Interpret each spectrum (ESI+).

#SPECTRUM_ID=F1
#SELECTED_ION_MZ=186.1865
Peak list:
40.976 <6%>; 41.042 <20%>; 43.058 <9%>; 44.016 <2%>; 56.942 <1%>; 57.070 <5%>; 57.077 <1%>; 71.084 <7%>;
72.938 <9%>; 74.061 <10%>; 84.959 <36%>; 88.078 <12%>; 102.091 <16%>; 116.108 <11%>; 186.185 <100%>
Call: Composition C11H24NO+; not identified further. tR 6.6 min.

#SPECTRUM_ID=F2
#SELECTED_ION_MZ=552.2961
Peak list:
91.057 <6%>; 105.069 <4%> = C8H9+; 107.049 <33%> = C7H7O+; 119.050 <7%> = C8H7O+; 119.088 <11%>; 121.065 <15%> = C8H9O+; 131.049 <8%> = C9H7O+; 133.065 <31%> = C9H9O+;
145.064 <18%> = C10H9O+; 147.083 <16%>; 149.094 <4%>; 159.081 <6%> = C11H11O+; 163.075 <100%> = C10H11O2+; 171.077 <6%>; 175.078 <5%>; 177.092 <8%> = C11H13O2+;
185.094 <4%>; 189.085 <4%>; 193.088 <8%> = C11H13O3+; 207.099 <5%>; 219.098 <3%>; 223.131 <5%>; 239.113 <5%> = C9H19O7+; 249.146 <5%>;
253.125 <4%> = C17H17O2+; 265.124 <7%> = C18H17O2+; 269.118 <6%> = C17H17O3+; 279.135 <4%>; 281.121 <6%>; 307.135 <14%> = C20H19O3+; 309.156 <3%>; 325.143 <26%> = C20H21O4+;
341.175 <5%> = C21H25O4+; 343.165 <15%>; 535.253 <4%>; 552.297 <30%> = C32H42NO7+ precursor
Call: Tentative composition C32H42NO7+. tR 6.4 min.

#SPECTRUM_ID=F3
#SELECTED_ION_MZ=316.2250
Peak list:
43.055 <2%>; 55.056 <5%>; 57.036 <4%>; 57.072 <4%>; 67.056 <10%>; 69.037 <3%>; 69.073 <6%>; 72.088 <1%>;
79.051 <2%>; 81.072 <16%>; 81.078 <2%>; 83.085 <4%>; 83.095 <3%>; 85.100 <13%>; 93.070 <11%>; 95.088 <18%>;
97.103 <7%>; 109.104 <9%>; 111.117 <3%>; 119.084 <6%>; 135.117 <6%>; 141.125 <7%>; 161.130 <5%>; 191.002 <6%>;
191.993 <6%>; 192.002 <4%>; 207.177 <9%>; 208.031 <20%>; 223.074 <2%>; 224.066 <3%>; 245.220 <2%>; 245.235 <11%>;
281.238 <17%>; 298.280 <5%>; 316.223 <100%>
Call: Composition C18H31NNaO2+; not identified further. Another ion of the same compound would help confirm this. tR 6.6 min.

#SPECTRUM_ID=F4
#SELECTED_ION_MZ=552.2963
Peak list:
75.046 <10%> = C3H7O2+; 91.054 <7%> = C7H7+; 105.070 <19%> = C8H9+; 107.049 <46%> = C7H7O+; 117.089 <6%>; 119.046 <6%>; 121.064 <15%> = C8H9O+; 131.049 <8%> = C9H7O+;
133.065 <69%> = C9H9O+; 145.064 <39%> = C10H9O+; 147.081 <25%> = C10H11O+; 159.081 <27%> = C11H11O+; 163.075 <100%> = C10H11O2+; 177.089 <11%>; 181.087 <8%> = C10H13O3+; 189.090 <10%> = C12H13O2+;
193.082 <12%>; 201.088 <8%>; 219.101 <12%> = C13H15O3+; 223.131 <19%>; 225.087 <6%>; 235.127 <10%>; 249.131 <8%>; 253.118 <6%>;
265.119 <6%>; 267.155 <5%>; 269.121 <14%>; 277.123 <7%> = C19H17O2+; 289.118 <13%>; 295.128 <6%>; 307.127 <8%>; 309.147 <6%> = C20H21O3+;
325.138 <27%>; 411.214 <7%> = C25H31O5+; 517.254 <7%>; 552.294 <49%> = C32H42NO7+ precursor
Call: Tentative composition C32H42NO7+. A better scan would help confirm this. tR 6.5 min.

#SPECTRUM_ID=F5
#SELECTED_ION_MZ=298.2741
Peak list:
55.056 <33%> = C4H7+; 67.056 <56%> = C5H7+; 69.072 <65%> = C5H9+; 71.053 <17%>; 79.055 <34%> = C6H7+; 81.070 <100%> = C6H9+; 83.087 <44%> = C6H11+; 87.045 <13%> = C4H7O2+;
91.056 <30%> = C7H7+; 93.071 <43%> = C7H9+; 95.086 <98%> = C7H11+; 97.065 <11%> = C6H9O+; 97.101 <34%> = C7H13+; 100.080 <11%>; 105.069 <24%> = C8H9+; 107.084 <42%>;
109.102 <49%> = C8H13+; 111.080 <20%> = C7H11O+; 119.086 <22%> = C9H11+; 121.101 <25%> = C9H13+; 123.118 <32%> = C9H15+; 133.101 <21%> = C10H13+; 135.120 <20%>; 137.139 <35%>;
147.114 <33%>; 149.134 <12%> = C11H17+; 161.132 <17%> = C12H17+; 163.152 <13%>; 179.184 <10%>; 181.158 <10%> = C12H21O+; 211.117 <14%>; 245.222 <56%>;
249.985 <20%>; 263.239 <90%> = C18H31O+ (H2O + NH3 lost); 280.262 <44%> = C18H34NO+ (H2O lost); 282.053 <40%>
Call: C18H36NO2+; most likely C18H35NO2 as [M+H]+. No structure assigned. Likely class: Fatty Acyls. tR 6.6 min.

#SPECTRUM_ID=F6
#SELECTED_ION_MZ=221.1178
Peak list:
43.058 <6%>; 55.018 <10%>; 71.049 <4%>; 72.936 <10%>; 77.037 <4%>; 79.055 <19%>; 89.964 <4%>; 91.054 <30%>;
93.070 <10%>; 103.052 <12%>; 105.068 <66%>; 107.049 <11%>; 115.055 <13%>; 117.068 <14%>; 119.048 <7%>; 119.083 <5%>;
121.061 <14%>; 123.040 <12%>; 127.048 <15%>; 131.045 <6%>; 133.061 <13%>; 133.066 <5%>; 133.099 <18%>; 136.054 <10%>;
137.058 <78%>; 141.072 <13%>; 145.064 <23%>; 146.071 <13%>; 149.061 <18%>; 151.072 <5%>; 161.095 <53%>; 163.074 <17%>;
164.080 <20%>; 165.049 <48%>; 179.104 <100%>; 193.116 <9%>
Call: C13H17O3+; most likely C13H16O3 as [M+H]+. No structure assigned. Some main peaks are unassigned, so the spectrum may be mixed. tR 6.6 min.

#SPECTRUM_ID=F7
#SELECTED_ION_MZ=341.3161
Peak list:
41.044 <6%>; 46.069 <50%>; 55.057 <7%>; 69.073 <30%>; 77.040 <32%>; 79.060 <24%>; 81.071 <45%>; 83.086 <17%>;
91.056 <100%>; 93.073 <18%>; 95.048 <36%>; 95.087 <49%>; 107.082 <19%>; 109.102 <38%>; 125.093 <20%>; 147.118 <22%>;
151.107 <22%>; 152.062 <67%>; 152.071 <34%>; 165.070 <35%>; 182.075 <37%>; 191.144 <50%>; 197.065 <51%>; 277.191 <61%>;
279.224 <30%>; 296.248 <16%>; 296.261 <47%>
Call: Mass differences fit C2H7N to 296.261. Low-mass fragments fit 109.102 C8H13+, 95.087 C7H11+, 83.086 C6H11+, 81.071 C6H9+. tR 6.7 min.

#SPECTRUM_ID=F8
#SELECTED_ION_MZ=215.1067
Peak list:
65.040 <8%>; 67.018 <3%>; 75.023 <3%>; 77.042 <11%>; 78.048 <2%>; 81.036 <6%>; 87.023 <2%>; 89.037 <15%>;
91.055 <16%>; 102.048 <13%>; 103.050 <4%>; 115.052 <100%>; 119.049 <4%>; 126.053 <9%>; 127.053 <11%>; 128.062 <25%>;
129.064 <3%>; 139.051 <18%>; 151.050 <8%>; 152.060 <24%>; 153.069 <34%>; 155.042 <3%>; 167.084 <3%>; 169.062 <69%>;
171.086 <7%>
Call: Low-mass fragments fit 91.055 C7H7+, 65.040 C5H5+. tR 6.5 min.

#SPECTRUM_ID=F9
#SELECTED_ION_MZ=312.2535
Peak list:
57.070 <9%> = C4H9+; 67.056 <41%> = C5H7+; 69.071 <12%> = C5H9+; 73.030 <24%> = C3H5O2+; 79.053 <21%> = C6H7+; 81.070 <11%> = C6H9+; 83.048 <11%> = C5H7O+; 83.086 <22%> = C6H11+;
91.055 <8%> = C7H7+; 95.050 <8%> = C6H7O+; 103.054 <4%> = C8H7+; 105.073 <6%>; 107.089 <12%>; 119.050 <9%> = C8H7O+; 119.085 <9%> = C9H11+; 123.081 <9%> = C8H11O+;
135.117 <9%> = C10H15+; 137.055 <9%>; 141.019 <100%>; 146.069 <15%>; 147.042 <19%>; 149.058 <20%>; 152.109 <25%> = C9H14NO+; 153.092 <5%> = C9H13O2+;
186.001 <5%>; 277.216 <40%> = C18H29O2+ (H2O + NH3 lost); 287.052 <7%>; 294.209 <14%>
Call: Tentative composition C18H34NO3+. tR 6.7 min.

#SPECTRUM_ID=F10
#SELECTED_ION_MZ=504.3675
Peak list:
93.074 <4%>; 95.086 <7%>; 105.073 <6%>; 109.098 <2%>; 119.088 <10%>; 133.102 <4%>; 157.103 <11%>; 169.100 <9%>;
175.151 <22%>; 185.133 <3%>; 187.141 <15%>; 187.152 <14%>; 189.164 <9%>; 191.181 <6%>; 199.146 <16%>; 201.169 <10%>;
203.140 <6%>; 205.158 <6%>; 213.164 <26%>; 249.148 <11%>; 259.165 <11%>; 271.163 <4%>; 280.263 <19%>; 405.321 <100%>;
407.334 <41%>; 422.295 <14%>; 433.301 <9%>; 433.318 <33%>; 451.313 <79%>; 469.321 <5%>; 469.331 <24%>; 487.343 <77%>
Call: Tentative composition C30H50NO5+. tR 6.6 min.

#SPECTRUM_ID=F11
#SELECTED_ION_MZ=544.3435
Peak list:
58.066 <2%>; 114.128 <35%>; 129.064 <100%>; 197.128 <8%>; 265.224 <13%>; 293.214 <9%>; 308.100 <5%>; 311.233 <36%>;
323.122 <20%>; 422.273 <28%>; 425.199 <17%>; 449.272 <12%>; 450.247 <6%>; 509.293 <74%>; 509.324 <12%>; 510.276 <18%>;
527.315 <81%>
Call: Mass differences fit NH3 to 527.315. Low-mass fragments fit 114.128 C7H16N+. tR 6.5 min.

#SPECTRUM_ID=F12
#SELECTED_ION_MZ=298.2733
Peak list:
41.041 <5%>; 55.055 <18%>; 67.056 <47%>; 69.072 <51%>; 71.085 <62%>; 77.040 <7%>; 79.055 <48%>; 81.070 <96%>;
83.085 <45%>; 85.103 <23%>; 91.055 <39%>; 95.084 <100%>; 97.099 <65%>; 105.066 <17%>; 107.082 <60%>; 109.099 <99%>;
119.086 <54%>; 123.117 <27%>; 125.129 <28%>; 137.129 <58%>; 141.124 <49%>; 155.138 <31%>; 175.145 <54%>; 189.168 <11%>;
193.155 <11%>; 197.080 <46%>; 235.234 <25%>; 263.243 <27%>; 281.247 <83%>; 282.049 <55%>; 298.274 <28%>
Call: Composition C18H36NO2+; not identified further. Some main peaks are unassigned, so the spectrum may be mixed. tR 6.5 min.

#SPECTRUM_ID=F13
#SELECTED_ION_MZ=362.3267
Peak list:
43.059 <1%>; 45.039 <1%>; 57.073 <2%>; 58.068 <2%>; 67.060 <1%>; 83.047 <1%>; 86.061 <2%> = C4H8NO+; 88.077 <11%> = C4H10NO+;
95.087 <1%> = C7H11+; 100.077 <1%>; 104.071 <2%> = C4H10NO2+; 118.086 <1%>; 129.055 <1%>; 132.103 <6%> = C6H14NO2+; 149.128 <1%>; 155.068 <1%>;
157.091 <1%>; 162.111 <4%>; 166.110 <4%>; 217.194 <1%>; 242.252 <1%>; 253.228 <2%>; 270.279 <31%> = C17H36NO+ (C3H8O3 lost); 314.303 <12%>;
344.315 <3%> = C20H42NO3+ (H2O lost); 345.154 <1%>; 345.162 <3%>; 362.325 <100%> = C20H44NO4+ precursor
Call: Composition C20H44NO4+; not identified further. A better scan would help confirm this. tR 6.7 min.

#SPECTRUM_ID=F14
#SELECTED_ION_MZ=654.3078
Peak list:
105.071 <2%>; 107.049 <23%> = C7H7O+; 133.063 <16%>; 143.085 <5%> = C11H11+; 145.068 <35%>; 147.075 <10%>; 163.075 <100%> = C10H11O2+; 177.096 <19%>;
205.091 <3%>; 207.102 <26%> = C12H15O3+; 225.087 <3%>; 295.135 <14%> = C19H19O3+; 325.139 <14%>; 383.161 <8%>; 438.189 <17%> = C25H28NO6+; 455.180 <8%>;
469.187 <39%> = C26H29O8+; 473.199 <4%> = C29H29O6+; 619.241 <15%>
Call: Tentative composition C39H44NO8+. A better scan would help confirm this. tR 6.4 min.

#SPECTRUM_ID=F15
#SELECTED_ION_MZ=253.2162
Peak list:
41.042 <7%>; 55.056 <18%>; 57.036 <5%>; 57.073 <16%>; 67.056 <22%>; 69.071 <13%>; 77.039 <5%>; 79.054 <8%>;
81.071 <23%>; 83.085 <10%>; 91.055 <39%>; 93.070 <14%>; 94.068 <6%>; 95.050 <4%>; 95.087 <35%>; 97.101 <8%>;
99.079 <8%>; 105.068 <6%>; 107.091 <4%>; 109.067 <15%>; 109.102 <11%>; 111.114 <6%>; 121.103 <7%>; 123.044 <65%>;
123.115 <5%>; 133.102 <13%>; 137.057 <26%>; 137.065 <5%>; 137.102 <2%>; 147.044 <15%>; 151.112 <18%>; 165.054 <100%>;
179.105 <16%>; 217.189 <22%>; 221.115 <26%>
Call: C16H29O2+; most likely C16H28O2 as [M+H]+. No structure assigned. tR 6.6 min.

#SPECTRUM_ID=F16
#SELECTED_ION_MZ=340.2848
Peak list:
43.021 <3%>; 55.018 <2%>; 55.057 <4%>; 57.072 <5%>; 67.054 <16%> = C5H7+; 73.033 <7%>; 79.055 <11%> = C6H7+; 81.071 <15%> = C6H9+;
83.052 <4%>; 89.060 <7%>; 91.058 <5%>; 93.072 <7%> = C7H9+; 95.048 <2%>; 95.086 <11%> = C7H11+; 97.102 <5%> = C7H13+; 101.095 <3%>;
105.071 <9%> = C8H9+; 107.085 <9%> = C8H11+; 109.100 <6%> = C8H13+; 121.068 <3%>; 121.101 <17%> = C9H13+; 133.102 <6%> = C10H13+; 147.119 <4%>; 161.132 <8%> = C12H17+;
179.147 <13%>; 207.177 <5%>; 221.158 <11%>; 287.238 <7%> = C20H31O+ (2 H2O + NH3 lost); 305.249 <100%> = C20H33O2+ (H2O + NH3 lost); 322.259 <8%>; 322.280 <17%>; 323.258 <48%> = C20H35O3+ (NH3 lost)
Call: C20H38NO3+; most likely C20H34O3 as [M+NH4]+. No structure assigned. tR 6.4 min.
Chance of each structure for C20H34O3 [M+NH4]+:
  9-(5-heptylfuran-2-yl)nonanoic acid, CCCCCCCc1ccc(CCCCCCCCC(=O)O)o1 0.10
  9-(5-hexyl-3-methylfuran-2-yl)nonanoic acid, CCCCCCc1cc(C)c(CCCCCCCCC(=O)O)o1 0.06
  other 0.84

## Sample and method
Source given for the study: unidentified soil organisms
Acquired on: TripleTOF 5600
Method: positive mode, TripleTOF 5600
Material: soil
Study: Nitrogen deposition soil samples
